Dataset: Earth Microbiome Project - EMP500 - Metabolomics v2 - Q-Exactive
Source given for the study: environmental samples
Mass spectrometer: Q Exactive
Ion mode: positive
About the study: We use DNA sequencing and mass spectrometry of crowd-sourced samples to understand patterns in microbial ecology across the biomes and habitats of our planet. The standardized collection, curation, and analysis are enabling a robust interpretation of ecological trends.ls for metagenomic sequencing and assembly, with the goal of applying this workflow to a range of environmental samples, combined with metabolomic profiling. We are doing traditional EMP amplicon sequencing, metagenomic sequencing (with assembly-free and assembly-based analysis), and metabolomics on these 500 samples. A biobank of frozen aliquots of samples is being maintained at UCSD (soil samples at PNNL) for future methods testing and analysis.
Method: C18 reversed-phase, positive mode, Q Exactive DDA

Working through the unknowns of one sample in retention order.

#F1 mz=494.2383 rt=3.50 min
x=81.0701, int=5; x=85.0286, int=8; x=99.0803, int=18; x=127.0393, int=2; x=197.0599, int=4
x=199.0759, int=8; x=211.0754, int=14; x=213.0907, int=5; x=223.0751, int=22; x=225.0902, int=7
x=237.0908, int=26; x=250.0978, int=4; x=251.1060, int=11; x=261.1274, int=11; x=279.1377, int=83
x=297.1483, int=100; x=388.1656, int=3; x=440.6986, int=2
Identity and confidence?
[M+NH4]+ of C25H32O9; a weak lead is OCC1OC(OC2CCc3ccc(O)c(c3)-c3cc(ccc3O)CCC(O)C2)C(O)C(O)C1O or something close to it. Confidence 0.51.
Ranked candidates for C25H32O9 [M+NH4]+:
OCC1OC(OC2CCc3ccc(O)c(c3)-c3cc(ccc3O)CCC(O)C2)C(O)C(O)C1O (0.26)
none of these (0.74)
Annotated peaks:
297.1483 C19H21O3+
261.1274 C19H17O+
251.1060 C17H15O2+
237.0908 C16H13O2+
225.0902 C15H13O2+
223.0751 C15H11O2+
213.0907 C14H13O2+
211.0754 C14H11O2+
199.0759 C13H11O2+
197.0599 C13H9O2+
99.0803 C6H11O+
85.0286 C4H5O2+
81.0701 C6H9+

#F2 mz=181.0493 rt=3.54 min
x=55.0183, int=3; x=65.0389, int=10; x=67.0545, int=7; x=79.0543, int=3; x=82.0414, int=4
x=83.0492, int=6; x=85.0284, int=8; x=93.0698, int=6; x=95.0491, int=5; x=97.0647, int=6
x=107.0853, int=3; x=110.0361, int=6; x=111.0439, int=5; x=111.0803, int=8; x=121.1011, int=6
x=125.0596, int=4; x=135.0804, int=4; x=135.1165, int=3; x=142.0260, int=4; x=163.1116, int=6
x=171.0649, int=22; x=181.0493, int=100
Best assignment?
Tentatively Syringic acid, COc1cc(C(=O)O)cc(OC)c1O (C9H10O5, [M+H-H2O]+). Confidence 0.55.
Ranked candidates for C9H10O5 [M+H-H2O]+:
Syringic acid, COc1cc(C(=O)O)cc(OC)c1O (0.55)
3-Hydroxy-4,5-dimethoxybenzoic acid, COc1cc(C(=O)O)cc(O)c1OC (0.05)
none of these (0.40)
Annotated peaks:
181.0493 C9H9O4+ (precursor)
142.0260 C6H6O4+•
125.0596 C7H9O2+
111.0439 C6H7O2+
110.0361 C6H6O2+•
97.0647 C6H9O+
95.0491 C6H7O+
93.0698 C7H9+
85.0284 C4H5O2+
83.0492 C5H7O+
79.0543 C6H7+
67.0545 C5H7+
65.0389 C5H5+
55.0183 C3H3O+

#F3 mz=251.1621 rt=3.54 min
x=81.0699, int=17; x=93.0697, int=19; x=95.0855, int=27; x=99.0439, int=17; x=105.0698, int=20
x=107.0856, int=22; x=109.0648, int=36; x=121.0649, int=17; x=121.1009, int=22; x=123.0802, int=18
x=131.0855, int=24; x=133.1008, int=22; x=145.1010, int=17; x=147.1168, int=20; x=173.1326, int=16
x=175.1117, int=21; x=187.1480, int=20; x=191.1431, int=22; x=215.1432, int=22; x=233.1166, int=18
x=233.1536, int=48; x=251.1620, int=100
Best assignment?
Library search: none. Formula: undetermined. Fragments with one fitting formula: 145.1010 C11H13+, 133.1008 C10H13+, 123.0802 C8H11O+, 121.1009 C9H13+, 99.0439 C5H7O2+, 95.0855 C7H11+, 93.0697 C7H9+, 81.0699 C6H9+.

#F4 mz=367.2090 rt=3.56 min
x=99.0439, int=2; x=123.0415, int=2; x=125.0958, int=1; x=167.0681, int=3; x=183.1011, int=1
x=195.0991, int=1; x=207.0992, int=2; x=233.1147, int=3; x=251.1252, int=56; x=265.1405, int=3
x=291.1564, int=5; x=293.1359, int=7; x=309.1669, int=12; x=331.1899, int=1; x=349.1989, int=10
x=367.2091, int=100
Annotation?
Likely formula C18H32O6 ([M+Na]+, ion C18H32NaO6+). Confidence 0.88.
Annotated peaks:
367.2091 C18H32NaO6+ (precursor)
349.1989 C18H30NaO5+
309.1669 C15H26NaO5+
293.1359 C14H22NaO5+
291.1564 C15H24NaO4+
265.1405 C13H22NaO4+
251.1252 C12H20NaO4+
233.1147 C12H18NaO3+
167.0681 C7H12NaO3+

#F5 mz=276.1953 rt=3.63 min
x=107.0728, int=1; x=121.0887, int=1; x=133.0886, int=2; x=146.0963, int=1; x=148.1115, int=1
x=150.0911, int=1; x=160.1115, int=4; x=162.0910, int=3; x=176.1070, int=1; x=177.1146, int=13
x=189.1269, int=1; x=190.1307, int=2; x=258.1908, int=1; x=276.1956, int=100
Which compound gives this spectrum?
Tentative composition C17H26NO2+. Confidence 0.71.
Annotated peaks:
276.1956 C17H26NO2+ (precursor)
189.1269 C13H17O+
176.1070 C11H14NO+
162.0910 C10H12NO+
160.1115 C11H14N+
150.0911 C9H12NO+
148.1115 C10H14N+
146.0963 C10H12N+

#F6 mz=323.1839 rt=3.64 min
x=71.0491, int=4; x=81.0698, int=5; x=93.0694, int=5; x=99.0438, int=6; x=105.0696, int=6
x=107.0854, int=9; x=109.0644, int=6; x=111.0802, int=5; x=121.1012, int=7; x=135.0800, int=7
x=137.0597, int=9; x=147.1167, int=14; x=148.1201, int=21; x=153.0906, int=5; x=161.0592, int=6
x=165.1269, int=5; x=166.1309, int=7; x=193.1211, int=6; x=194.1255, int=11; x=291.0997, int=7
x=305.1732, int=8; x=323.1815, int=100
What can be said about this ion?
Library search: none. Formula: undetermined. Neutral losses: H2O to 305.1732. Fragments with one fitting formula: 165.1269 C11H17O+, 147.1167 C11H15+, 137.0597 C8H9O2+, 135.0800 C9H11O+, 121.1012 C9H13+, 111.0802 C7H11O+, 109.0644 C7H9O+, 107.0854 C8H11+, 105.0696 C8H9+, 99.0438 C5H7O2+, 93.0694 C7H9+, 81.0698 C6H9+, 71.0491 C4H7O+.

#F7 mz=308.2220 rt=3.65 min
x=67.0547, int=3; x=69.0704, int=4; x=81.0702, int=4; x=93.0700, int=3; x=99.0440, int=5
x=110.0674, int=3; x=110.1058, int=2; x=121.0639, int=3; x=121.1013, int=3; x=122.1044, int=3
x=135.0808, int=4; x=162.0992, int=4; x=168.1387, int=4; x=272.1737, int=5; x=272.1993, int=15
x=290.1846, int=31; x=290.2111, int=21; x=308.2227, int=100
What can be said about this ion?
The ion is C18H30NO3+.

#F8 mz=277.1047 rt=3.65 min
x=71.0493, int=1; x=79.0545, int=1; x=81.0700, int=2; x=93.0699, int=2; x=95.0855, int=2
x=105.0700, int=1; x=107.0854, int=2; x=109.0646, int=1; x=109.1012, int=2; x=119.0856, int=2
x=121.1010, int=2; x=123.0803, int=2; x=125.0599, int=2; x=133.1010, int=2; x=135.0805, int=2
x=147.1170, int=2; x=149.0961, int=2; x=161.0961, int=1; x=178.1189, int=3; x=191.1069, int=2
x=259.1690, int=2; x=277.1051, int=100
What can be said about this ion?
Likely formula C13H18O5 ([M+Na]+, ion C13H18NaO5+). Confidence 0.88.
Annotated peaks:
277.1051 C13H18NaO5+ (precursor)
191.1069 C12H15O2+
161.0961 C11H13O+
149.0961 C10H13O+
147.1170 C11H15+
135.0805 C9H11O+
133.1010 C10H13+
125.0599 C7H9O2+
123.0803 C8H11O+
121.1010 C9H13+
119.0856 C9H11+
109.1012 C8H13+
109.0646 C7H9O+
107.0854 C8H11+
105.0700 C8H9+
95.0855 C7H11+
93.0699 C7H9+
81.0700 C6H9+
79.0545 C6H7+
71.0493 C4H7O+

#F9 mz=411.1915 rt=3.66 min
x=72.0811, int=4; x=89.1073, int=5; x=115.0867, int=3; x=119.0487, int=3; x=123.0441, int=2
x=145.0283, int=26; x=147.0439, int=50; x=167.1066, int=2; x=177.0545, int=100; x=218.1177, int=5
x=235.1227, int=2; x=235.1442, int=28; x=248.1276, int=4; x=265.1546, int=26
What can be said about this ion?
[M+H]+ of C23H26N2O5, probably COc1cc(C=CC(=O)NCCCCNC(=O)C=Cc2ccc(O)cc2)ccc1O. Confidence 0.72.
Ranked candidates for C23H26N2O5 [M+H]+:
COc1cc(C=CC(=O)NCCCCNC(=O)C=Cc2ccc(O)cc2)ccc1O (0.72)
Coumaroyl feruloylputrescine, COc1cc(C=CC(=O)N(CCCCN)C(=O)C=Cc2ccc(O)cc2)ccc1O (0.04)
none of these (0.24)
Annotated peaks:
265.1546 C14H21N2O3+
248.1276 C14H18NO3+
235.1442 C13H19N2O2+
218.1177 C13H16NO2+
177.0545 C10H9O3+ feruloyl acylium
147.0439 C9H7O2+ coumaroyl acylium
145.0283 C9H5O2+
89.1073 C4H13N2+

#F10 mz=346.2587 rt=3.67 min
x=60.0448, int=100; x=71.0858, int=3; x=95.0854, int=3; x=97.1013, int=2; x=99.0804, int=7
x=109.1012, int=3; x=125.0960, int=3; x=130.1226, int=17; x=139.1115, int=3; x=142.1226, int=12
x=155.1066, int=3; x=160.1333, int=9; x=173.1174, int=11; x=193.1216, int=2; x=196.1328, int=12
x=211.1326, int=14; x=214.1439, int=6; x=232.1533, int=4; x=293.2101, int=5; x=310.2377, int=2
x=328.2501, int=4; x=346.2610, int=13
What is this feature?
Likely formula C18H35NO5 ([M+H]+, ion C18H36NO5+). A better scan would help confirm this. Confidence 0.82.
Annotated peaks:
346.2610 C18H36NO5+ (precursor)
293.2101 C18H29O3+
214.1439 C11H20NO3+
173.1174 C9H17O3+
160.1333 C8H18NO2+
142.1226 C8H16NO+
130.1226 C7H16NO+
99.0804 C6H11O+
60.0448 C2H6NO+

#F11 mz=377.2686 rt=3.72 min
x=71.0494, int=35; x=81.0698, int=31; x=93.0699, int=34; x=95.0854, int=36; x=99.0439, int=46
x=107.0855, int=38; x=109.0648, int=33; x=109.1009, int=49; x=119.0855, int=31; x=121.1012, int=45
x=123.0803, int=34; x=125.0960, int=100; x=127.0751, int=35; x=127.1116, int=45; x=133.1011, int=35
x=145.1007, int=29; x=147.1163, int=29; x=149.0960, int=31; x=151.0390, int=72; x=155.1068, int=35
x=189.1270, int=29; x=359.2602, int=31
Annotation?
The ion is C23H37O4+. A better scan would help confirm this. Confidence 0.98.
Annotated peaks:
189.1270 C13H17O+
155.1068 C9H15O2+
151.0390 C8H7O3+
149.0960 C10H13O+
147.1163 C11H15+
145.1007 C11H13+
133.1011 C10H13+
127.1116 C8H15O+
127.0751 C7H11O2+
125.0960 C8H13O+
123.0803 C8H11O+
121.1012 C9H13+
119.0855 C9H11+
109.1009 C8H13+
109.0648 C7H9O+
107.0855 C8H11+
99.0439 C5H7O2+
95.0854 C7H11+
93.0699 C7H9+
81.0698 C6H9+
71.0494 C4H7O+

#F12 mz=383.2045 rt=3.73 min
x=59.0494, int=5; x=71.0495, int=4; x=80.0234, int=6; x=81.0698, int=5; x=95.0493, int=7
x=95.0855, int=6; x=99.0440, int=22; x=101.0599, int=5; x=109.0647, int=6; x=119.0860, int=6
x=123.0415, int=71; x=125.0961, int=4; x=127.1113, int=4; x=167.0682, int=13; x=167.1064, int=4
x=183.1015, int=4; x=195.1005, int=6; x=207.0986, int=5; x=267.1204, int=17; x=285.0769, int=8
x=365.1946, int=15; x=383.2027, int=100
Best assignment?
Tentative composition C18H32NaO7+. Another ion of the same compound would help confirm this. Confidence 0.62.
Annotated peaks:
383.2027 C18H32NaO7+ (precursor)
267.1204 C12H20NaO5+
207.0986 C10H16NaO3+
195.1005 C11H15O3+
183.1015 C10H15O3+
167.1064 C10H15O2+
167.0682 C7H12NaO3+
127.1113 C8H15O+
125.0961 C8H13O+
123.0415 C5H8NaO2+
119.0860 C9H11+
109.0647 C7H9O+
101.0599 C5H9O2+
99.0440 C5H7O2+
95.0855 C7H11+
95.0493 C6H7O+
81.0698 C6H9+
71.0495 C4H7O+
59.0494 C3H7O+

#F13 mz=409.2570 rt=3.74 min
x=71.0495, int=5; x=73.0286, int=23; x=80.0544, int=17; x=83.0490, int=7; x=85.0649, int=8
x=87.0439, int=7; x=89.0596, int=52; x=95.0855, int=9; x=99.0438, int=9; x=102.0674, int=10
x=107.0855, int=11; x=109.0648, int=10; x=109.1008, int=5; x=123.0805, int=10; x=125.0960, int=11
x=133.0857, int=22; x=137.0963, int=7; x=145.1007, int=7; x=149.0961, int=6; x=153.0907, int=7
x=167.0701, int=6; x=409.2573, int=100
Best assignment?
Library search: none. Formula: undetermined. Fragments with one fitting formula: 167.0701 C9H11O3+, 149.0961 C10H13O+, 145.1007 C11H13+, 137.0963 C9H13O+, 133.0857 C6H13O3+, 125.0960 C8H13O+, 123.0805 C8H11O+, 109.1008 C8H13+, 109.0648 C7H9O+, 107.0855 C8H11+, 99.0438 C5H7O2+, 95.0855 C7H11+, 89.0596 C4H9O2+, 87.0439 C4H7O2+, 85.0649 C5H9O+, 83.0490 C5H7O+, 73.0286 C3H5O2+, 71.0495 C4H7O+. Possible markers: 133.0857 (polyethylene glycol unit), 89.0596 (polyethylene glycol unit).

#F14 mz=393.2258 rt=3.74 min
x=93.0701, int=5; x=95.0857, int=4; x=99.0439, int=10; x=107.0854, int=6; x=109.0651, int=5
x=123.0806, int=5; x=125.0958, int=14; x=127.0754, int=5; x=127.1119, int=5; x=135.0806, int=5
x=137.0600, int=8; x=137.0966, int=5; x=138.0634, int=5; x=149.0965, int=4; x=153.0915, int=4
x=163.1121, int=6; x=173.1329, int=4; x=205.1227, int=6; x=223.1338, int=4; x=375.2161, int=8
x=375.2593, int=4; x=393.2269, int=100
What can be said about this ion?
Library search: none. Ranked ion formulas (unconfirmed): C22H33O6+ 0.72. Assuming C22H33O6+: main product ions: 375.2161 C22H31O5+, 205.1227 C13H17O2+, 173.1329 C13H17+, 163.1121 C11H15O+, 153.0915 C9H13O2+, 149.0965 C10H13O+, 137.0966 C9H13O+, 137.0600 C8H9O2+, 135.0806 C9H11O+, 127.1119 C8H15O+, 127.0754 C7H11O2+, 125.0958 C8H13O+, 123.0806 C8H11O+, 109.0651 C7H9O+, 107.0854 C8H11+, 99.0439 C5H7O2+, 95.0857 C7H11+, 93.0701 C7H9+. Neutral losses: H2O to 375.2161.

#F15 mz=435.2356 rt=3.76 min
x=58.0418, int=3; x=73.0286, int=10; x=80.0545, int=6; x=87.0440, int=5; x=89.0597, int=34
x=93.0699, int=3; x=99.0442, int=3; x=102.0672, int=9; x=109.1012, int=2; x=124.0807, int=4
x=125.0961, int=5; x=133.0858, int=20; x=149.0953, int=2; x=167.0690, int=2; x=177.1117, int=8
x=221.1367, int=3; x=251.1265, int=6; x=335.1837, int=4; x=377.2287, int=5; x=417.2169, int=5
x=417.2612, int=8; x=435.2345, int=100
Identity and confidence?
Tentative composition C22H36NaO7+. A better scan would help confirm this. Confidence 0.78.
Annotated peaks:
435.2345 C22H36NaO7+ (precursor)
377.2287 C20H34NaO5+
177.1117 C8H17O4+
149.0953 C10H13O+
133.0858 C6H13O3+
125.0961 C8H13O+
109.1012 C8H13+
99.0442 C5H7O2+
93.0699 C7H9+
89.0597 C4H9O2+
87.0440 C4H7O2+
73.0286 C3H5O2+

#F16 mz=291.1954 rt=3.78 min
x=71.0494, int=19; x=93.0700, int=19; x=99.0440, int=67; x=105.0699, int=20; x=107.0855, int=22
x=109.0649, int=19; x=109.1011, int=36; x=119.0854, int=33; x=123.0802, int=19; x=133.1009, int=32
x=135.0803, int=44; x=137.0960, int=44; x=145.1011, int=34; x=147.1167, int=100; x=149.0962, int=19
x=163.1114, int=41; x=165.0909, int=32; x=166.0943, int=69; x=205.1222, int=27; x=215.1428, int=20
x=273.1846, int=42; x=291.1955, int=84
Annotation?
Likely formula C18H26O3 ([M+H]+, ion C18H27O3+). Confidence 0.79.
Annotated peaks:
291.1955 C18H27O3+ (precursor)
273.1846 C18H25O2+
215.1428 C15H19O+
205.1222 C13H17O2+
165.0909 C10H13O2+
163.1114 C11H15O+
149.0962 C10H13O+
147.1167 C11H15+
145.1011 C11H13+
137.0960 C9H13O+
135.0803 C9H11O+
133.1009 C10H13+
123.0802 C8H11O+
119.0854 C9H11+
109.1011 C8H13+
109.0649 C7H9O+
107.0855 C8H11+
105.0699 C8H9+
99.0440 C5H7O2+
93.0700 C7H9+
71.0494 C4H7O+

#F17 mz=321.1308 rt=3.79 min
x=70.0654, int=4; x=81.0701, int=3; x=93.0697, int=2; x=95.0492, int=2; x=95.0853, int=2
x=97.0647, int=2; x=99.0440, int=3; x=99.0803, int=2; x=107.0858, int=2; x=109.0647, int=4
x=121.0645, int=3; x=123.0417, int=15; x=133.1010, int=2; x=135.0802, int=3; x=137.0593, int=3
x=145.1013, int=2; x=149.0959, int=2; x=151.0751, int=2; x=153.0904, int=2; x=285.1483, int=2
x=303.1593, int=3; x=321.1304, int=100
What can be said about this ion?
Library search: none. Formula: undetermined. Fragments with one fitting formula: 151.0751 C9H11O2+, 149.0959 C10H13O+, 145.1013 C11H13+, 135.0802 C9H11O+, 133.1010 C10H13+, 121.0645 C8H9O+, 109.0647 C7H9O+, 107.0858 C8H11+, 99.0803 C6H11O+, 99.0440 C5H7O2+, 97.0647 C6H9O+, 95.0853 C7H11+, 95.0492 C6H7O+, 93.0697 C7H9+, 81.0701 C6H9+, 70.0654 C4H8N+. Possible markers: 70.0654 (proline immonium).

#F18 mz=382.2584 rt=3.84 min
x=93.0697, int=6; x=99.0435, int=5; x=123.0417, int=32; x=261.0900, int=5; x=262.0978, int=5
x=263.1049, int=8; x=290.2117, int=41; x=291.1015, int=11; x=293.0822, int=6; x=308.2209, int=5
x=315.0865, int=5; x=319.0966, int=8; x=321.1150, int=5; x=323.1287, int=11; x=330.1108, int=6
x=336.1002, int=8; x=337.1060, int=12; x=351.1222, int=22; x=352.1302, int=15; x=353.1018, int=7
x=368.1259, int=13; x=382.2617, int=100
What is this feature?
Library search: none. Formula: undetermined. Fragments with one fitting formula: 99.0435 C5H7O2+, 93.0697 C7H9+.

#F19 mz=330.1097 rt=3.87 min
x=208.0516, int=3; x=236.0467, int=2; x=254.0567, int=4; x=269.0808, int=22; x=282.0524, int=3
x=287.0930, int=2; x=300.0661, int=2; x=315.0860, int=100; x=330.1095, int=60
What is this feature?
Reads as metal adduct ion. Confidence 0.59.

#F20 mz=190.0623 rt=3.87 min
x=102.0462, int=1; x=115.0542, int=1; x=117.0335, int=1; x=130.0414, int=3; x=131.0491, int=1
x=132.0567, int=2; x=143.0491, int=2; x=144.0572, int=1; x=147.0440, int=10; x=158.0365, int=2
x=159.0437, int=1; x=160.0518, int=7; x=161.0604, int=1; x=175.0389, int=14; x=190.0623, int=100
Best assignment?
Probably not a sample metabolite as such: calcium adduct ion, CaC5H14N2O3+. Confidence 0.70.

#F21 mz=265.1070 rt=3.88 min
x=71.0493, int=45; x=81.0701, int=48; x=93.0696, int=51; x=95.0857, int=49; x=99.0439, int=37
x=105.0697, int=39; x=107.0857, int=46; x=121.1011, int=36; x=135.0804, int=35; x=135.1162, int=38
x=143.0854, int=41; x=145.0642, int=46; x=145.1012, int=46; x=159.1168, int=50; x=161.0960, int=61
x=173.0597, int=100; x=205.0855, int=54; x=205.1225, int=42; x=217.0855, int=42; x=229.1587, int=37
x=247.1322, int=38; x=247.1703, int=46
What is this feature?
Likely formula C14H16O5 ([M+H]+, ion C14H17O5+). Confidence 0.70.
Annotated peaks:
217.0855 C13H13O3+
205.0855 C12H13O3+
173.0597 C11H9O2+
161.0960 C11H13O+
159.1168 C12H15+
145.1012 C11H13+
145.0642 C10H9O+
143.0854 C11H11+
135.1162 C10H15+
135.0804 C9H11O+
121.1011 C9H13+
107.0857 C8H11+
105.0697 C8H9+
99.0439 C5H7O2+
95.0857 C7H11+
93.0696 C7H9+
81.0701 C6H9+
71.0493 C4H7O+

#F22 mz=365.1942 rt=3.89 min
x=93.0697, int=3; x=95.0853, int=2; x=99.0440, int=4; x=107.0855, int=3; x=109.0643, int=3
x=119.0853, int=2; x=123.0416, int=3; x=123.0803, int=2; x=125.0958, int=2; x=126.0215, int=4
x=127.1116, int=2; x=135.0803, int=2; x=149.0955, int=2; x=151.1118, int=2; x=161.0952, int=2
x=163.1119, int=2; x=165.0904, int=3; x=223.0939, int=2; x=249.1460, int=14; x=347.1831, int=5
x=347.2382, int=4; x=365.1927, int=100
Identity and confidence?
Tentative composition C18H30NaO6+. Confidence 0.56.
Annotated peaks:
365.1927 C18H30NaO6+ (precursor)
347.1831 C18H28NaO5+
249.1460 C13H22NaO3+
223.0939 C10H16NaO4+
165.0904 C10H13O2+
163.1119 C11H15O+
161.0952 C11H13O+
151.1118 C10H15O+
149.0955 C10H13O+
135.0803 C9H11O+
127.1116 C8H15O+
125.0958 C8H13O+
123.0803 C8H11O+
123.0416 C5H8NaO2+
119.0853 C9H11+
109.0643 C7H9O+
107.0855 C8H11+
99.0440 C5H7O2+
95.0853 C7H11+
93.0697 C7H9+
